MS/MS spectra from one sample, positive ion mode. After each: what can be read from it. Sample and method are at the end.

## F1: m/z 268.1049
{"ions": [[90.0551, 7, "C3H8NO2+ (C7H6N4O2 lost)"], [110.0352, 5, "C4H4N3O+ (C6H10N2O3 lost)"], [119.0353, 10], [132.0767, 5, "C4H10N3O2+ (C6H4N2O2 lost)"], [136.0620, 100, "C5H6N5+ protonated adenine"], [137.0461, 65, "C5H5N4O+ (C5H9NO3 lost)"]]}
Annotation?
Likely Adenosine, Nc1ncnc2c1ncn2C1OC(CO)C(O)C1O (C10H13N5O4, [M+H]+). Class: Purine nucleosides. (p = 0.82). Retention 0.4 min.
Possible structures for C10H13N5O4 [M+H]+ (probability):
  82% Adenosine, Nc1ncnc2c1ncn2C1OC(CO)C(O)C1O
  18% other

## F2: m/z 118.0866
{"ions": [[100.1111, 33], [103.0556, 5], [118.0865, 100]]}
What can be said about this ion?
Ion formula C5H12NO2+; adduct and structure open. This scan alone may not settle the call. Retention 0.5 min.

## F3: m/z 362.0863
{"ions": [[76.0200, 4], [88.0208, 8], [97.0290, 16, "C5H5O2+"], [133.0814, 4], [136.0624, 100], [137.0451, 11], [162.0213, 6], [362.0826, 5, "C11H17N5O7P+ (precursor)"]]}
Best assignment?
C11H17N5O7P+; most likely C11H16N5O7P as [M+H]+. No structure assigned. (p = 0.85). Retention 0.7 min.
Possible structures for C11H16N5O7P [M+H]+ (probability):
  21% COP(=O)(O)OCC1OC(n2cnc3c(N)ncnc32)C(O)C1O
  9% 2'-O-methyladenosine 5'-monophosphate, COC1C(O)C(COP(=O)(O)O)OC1n1cnc2c(N)ncnc21
  6% Nc1ncnc2c1ncn2C1OC(COCP(=O)(O)O)C(O)C1O
  64% other

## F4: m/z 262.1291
{"ions": [[84.0830, 8], [85.0281, 100, "C4H5O2+ (C7H15NO4 lost)"], [86.1008, 5], [90.0546, 17, "C3H8NO2+ (C8H12O4 lost)"], [122.0734, 7], [129.0839, 5], [132.0767, 29], [137.0476, 6], [144.0464, 4], [144.1001, 11], [164.9292, 7], [262.1322, 10]]}
What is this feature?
Tentatively the lipid CAR 4:1;O2 (C11H19NO6, [M+H]+). (p = 0.63). Retention 0.5 min.

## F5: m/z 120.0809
{"ions": [[78.0346, 14, "C5H4N+ (C3H6 lost)"], [80.0484, 5, "C5H6N+ (C3H4 lost)"], [91.0519, 22], [92.0258, 35], [95.0394, 5], [98.9121, 5], [101.8495, 8], [102.0435, 14], [103.0538, 100, "C8H7+ (NH3 lost)"], [105.0470, 24], [120.0804, 95, "C8H10N+ (precursor)"]]}
What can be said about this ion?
Ion formula C8H10N+; adduct and structure open. This scan alone may not settle the call. (p = 0.96). Retention 0.7 min.

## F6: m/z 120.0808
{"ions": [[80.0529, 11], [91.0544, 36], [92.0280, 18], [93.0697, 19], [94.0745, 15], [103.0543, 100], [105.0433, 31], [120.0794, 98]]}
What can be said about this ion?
Precursor loses NH3 to 103.0543, HCN to 93.0697. Retention 0.6 min.

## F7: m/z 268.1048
{"ions": [[94.0392, 5, "C4H4N3+ (C6H10N2O4 lost)"], [110.0354, 6, "C4H4N3O+ (C6H10N2O3 lost)"], [119.0345, 12], [136.0620, 98, "C5H6N5+ protonated adenine"], [137.0466, 100, "C5H5N4O+ (C5H9NO3 lost)"], [138.0496, 5]]}
Identity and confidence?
Likely Adenosine, Nc1ncnc2c1ncn2C1OC(CO)C(O)C1O (C10H13N5O4, [M+H]+). Class: Purine nucleosides. (p = 0.81). Retention 0.4 min.
Possible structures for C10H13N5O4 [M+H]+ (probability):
  81% Adenosine, Nc1ncnc2c1ncn2C1OC(CO)C(O)C1O
  19% other

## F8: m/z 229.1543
{"ions": [[96.0813, 10, "C6H10N+ (C5H11NO3 lost)"], [98.0610, 3, "C5H8NO+ (C6H13NO2 lost)"], [114.0542, 15, "C5H8NO2+ (C6H13NO lost)"], [116.0711, 4, "C5H10NO2+ (C6H11NO lost)"], [142.0859, 61, "C7H12NO2+ (C4H9NO lost)"], [143.0904, 5], [170.0798, 3, "C8H12NO3+ (C3H9N lost)"], [229.1544, 100, "C11H21N2O3+ (precursor)"]]}
Which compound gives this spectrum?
[M]+ of C11H21N2O3; best candidate, uncertain: Tmap, CC(C(=O)N1CCCC1C(=O)[O-])[N+](C)(C)C. (p = 0.69). Retention 0.4 min.
Possible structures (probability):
  69% Tmap, CC(C(=O)N1CCCC1C(=O)[O-])[N+](C)(C)C as [M]+
  3% C[N+](C)(C)CCC(=O)N1CCCC1C(=O)O as [M]+ (in silico)
  28% other

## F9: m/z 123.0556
{"ions": [[78.0329, 12, "C5H4N+ (CH3NO lost)"], [80.0493, 100, "C5H6N+ (HNCO lost)"], [96.0439, 9, "C5H6NO+ (HCN lost)"], [123.0562, 88, "C6H7N2O+ (precursor)"]]}
Which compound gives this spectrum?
Likely Nicotinamide, NC(=O)c1cccnc1 (C6H6N2O, [M+H]+). Class: Pyridines and derivatives. (p = 0.90). Retention 0.3 min.
Possible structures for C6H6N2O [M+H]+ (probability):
  90% Nicotinamide, NC(=O)c1cccnc1
  10% other

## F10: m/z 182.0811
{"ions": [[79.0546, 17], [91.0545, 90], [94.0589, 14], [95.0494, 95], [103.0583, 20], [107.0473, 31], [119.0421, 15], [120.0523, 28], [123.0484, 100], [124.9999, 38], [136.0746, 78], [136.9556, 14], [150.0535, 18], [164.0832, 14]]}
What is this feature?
C9H12NO3+; most likely C9H11NO3 as [M+H]+. No structure assigned. Retention 0.5 min.

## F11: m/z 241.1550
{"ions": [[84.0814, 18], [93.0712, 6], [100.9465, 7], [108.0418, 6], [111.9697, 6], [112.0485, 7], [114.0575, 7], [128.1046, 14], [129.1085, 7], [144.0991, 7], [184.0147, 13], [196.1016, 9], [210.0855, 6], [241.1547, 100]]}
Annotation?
Tentative composition C12H21N2O3+. Retention 0.7 min.

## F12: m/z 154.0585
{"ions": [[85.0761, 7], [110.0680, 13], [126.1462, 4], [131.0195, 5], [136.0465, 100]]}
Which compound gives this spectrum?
Ion formula C4H9N3NaO2+; adduct and structure open. This scan alone may not settle the call. Retention 0.4 min.

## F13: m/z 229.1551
{"ions": [[96.0807, 13, "C6H10N+ (C5H11NO3 lost)"], [114.0552, 7, "C5H8NO2+ (C6H13NO lost)"], [116.0723, 4, "C5H10NO2+ (C6H11NO lost)"], [124.0765, 3, "C7H10NO+ (C4H11NO2 lost)"], [142.0866, 73, "C7H12NO2+ (C4H9NO lost)"], [143.0888, 5], [229.1555, 100, "C11H21N2O3+ (precursor)"]]}
What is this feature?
[M]+ of C11H21N2O3; best candidate, uncertain: Tmap, CC(C(=O)N1CCCC1C(=O)[O-])[N+](C)(C)C. (p = 0.69). Retention 0.3 min.
Possible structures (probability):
  69% Tmap, CC(C(=O)N1CCCC1C(=O)[O-])[N+](C)(C)C as [M]+
  3% C[N+](C)(C)CCC(=O)N1CCCC1C(=O)O as [M]+ (in silico)
  28% other

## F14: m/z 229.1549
{"ions": [[96.0803, 13, "C6H10N+ (C5H11NO3 lost)"], [114.0549, 8, "C5H8NO2+ (C6H13NO lost)"], [114.0919, 4, "C6H12NO+ (C5H9NO2 lost)"], [124.0729, 4], [142.0865, 71, "C7H12NO2+ (C4H9NO lost)"], [143.0904, 8], [229.1548, 100, "C11H21N2O3+ (precursor)"]]}
What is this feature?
[M]+ of C11H21N2O3; best candidate, uncertain: Tmap, CC(C(=O)N1CCCC1C(=O)[O-])[N+](C)(C)C. (p = 0.69). Retention 0.3 min.
Possible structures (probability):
  69% Tmap, CC(C(=O)N1CCCC1C(=O)[O-])[N+](C)(C)C as [M]+
  3% C[N+](C)(C)CCC(=O)N1CCCC1C(=O)O as [M]+ (in silico)
  28% other

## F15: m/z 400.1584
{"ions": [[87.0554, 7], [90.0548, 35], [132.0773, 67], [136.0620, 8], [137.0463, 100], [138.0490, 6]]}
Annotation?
Fragments with one fitting formula: 90.0548 C3H8NO2+, 87.0554 C3H7N2O+. Retention 0.6 min.

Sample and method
Source: Mus musculus
Instrument: maXis
Sample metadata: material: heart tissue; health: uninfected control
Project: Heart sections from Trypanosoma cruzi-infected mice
